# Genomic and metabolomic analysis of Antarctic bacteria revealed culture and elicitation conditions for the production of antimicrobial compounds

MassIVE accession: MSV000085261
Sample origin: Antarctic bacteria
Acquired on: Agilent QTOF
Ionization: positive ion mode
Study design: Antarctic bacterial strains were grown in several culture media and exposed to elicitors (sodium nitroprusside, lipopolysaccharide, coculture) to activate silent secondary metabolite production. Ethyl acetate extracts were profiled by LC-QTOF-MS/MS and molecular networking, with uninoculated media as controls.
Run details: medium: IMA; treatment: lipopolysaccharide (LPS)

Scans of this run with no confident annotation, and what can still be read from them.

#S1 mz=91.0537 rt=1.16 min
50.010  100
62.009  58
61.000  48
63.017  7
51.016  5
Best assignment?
Best ion formula, uncertain: C7H7+. A better scan would help confirm this. Much of the strong signal is not assigned to this ion.

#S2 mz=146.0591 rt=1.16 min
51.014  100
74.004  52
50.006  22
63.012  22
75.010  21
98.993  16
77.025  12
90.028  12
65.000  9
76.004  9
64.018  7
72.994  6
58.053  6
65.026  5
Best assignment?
Best ion formula, uncertain: C9H8NO+. Much of the strong signal is not assigned to this ion.

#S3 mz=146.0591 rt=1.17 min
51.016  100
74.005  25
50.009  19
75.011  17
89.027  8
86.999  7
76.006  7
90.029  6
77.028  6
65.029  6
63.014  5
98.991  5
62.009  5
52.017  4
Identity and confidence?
Ion formula C9H8NO+; adduct and structure open. Much of the strong signal is not assigned to this ion.

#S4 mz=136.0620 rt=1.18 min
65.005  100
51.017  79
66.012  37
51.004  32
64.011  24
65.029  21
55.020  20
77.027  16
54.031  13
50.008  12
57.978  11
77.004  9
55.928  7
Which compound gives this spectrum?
Best ion formula, uncertain: C5H6N5+. A better scan would help confirm this. Much of the strong signal is not assigned to this ion.

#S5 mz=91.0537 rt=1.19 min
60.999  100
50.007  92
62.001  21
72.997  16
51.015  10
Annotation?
Best ion formula, uncertain: C7H7+. A better scan would help confirm this. Much of the strong signal is not assigned to this ion.

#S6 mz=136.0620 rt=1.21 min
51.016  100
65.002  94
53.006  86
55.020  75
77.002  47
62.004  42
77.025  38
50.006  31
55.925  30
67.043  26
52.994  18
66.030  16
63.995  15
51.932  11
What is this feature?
Best ion formula, uncertain: C5H6N5+. Much of the strong signal is not assigned to this ion.

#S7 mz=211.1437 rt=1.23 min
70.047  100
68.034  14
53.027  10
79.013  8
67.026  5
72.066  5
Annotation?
Best ion formula, uncertain: C11H19N2O2+. Much of the strong signal is not assigned to this ion.

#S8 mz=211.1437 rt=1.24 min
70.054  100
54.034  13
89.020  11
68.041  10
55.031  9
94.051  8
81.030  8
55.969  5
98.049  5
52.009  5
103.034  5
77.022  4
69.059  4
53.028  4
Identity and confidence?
Best ion formula, uncertain: C11H19N2O2+. A better scan would help confirm this. Much of the strong signal is not assigned to this ion.

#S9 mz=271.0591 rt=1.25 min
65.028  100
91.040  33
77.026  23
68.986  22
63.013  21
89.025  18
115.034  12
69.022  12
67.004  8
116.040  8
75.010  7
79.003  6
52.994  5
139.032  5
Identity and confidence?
Ion formula C15H11O5+; adduct and structure open. A better scan would help confirm this. Much of the strong signal is not assigned to this ion.

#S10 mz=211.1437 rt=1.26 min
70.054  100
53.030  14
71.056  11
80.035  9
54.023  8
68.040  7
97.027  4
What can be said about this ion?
Best ion formula, uncertain: C11H19N2O2+. A better scan would help confirm this. (p = 0.78).
Annotated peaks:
  m/z 97.027 C5H5O2+

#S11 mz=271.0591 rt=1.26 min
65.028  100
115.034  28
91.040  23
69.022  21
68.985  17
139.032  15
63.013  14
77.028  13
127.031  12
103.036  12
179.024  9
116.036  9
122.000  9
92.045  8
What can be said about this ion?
Ion formula C15H11O5+; adduct and structure open. A better scan would help confirm this. Much of the strong signal is not assigned to this ion.

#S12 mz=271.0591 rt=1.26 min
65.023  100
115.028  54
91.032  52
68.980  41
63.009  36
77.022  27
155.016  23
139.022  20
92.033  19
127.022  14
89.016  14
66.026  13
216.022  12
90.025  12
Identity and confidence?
Best ion formula, uncertain: C15H11O5+. A better scan would help confirm this. Much of the strong signal is not assigned to this ion.

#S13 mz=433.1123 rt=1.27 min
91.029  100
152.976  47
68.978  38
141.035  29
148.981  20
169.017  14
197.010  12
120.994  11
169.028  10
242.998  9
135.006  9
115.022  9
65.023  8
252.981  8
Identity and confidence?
Ion formula C21H21O10+; adduct and structure open. A better scan would help confirm this. Much of the strong signal is not assigned to this ion.

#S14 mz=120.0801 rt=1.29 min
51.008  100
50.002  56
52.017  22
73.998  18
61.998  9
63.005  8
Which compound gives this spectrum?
Ion formula C8H10N+; adduct and structure open. A better scan would help confirm this. Much of the strong signal is not assigned to this ion.

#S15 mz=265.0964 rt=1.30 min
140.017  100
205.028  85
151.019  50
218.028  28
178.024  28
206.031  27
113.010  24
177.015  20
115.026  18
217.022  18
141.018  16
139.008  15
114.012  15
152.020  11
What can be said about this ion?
Best ion formula, uncertain: C16H13N2O2+. A better scan would help confirm this. Much of the strong signal is not assigned to this ion.
